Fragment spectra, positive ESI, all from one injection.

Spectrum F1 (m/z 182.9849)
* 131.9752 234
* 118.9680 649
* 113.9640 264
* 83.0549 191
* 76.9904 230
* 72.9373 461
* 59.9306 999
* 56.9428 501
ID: Reads as inorganic or metal-containing ion. Elutes at 1112 s. Collision energy 53.

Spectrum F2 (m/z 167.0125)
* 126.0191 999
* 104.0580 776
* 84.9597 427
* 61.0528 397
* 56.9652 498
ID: Reads as inorganic or metal-containing ion. This scan alone may not settle the call. Elutes at 1112 s. Collision energy 53.

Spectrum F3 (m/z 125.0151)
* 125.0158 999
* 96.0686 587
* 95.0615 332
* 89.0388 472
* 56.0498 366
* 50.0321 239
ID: The ion is C7H6Cl+. This scan alone may not settle the call. Elutes at 1112 s. Collision energy 53.

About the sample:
Organism: Rattus norvegicus
Instrument: Thermo Q Exactive Orbitrap
Preparation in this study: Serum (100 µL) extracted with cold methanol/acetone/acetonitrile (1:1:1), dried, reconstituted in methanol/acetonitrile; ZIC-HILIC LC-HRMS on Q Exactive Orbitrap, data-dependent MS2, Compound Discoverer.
Material: serum
Health: control (group housed)
Dose: 15 mg/kg/day
Time: 3 weeks treatment
Treatment: fluoxetine
Title: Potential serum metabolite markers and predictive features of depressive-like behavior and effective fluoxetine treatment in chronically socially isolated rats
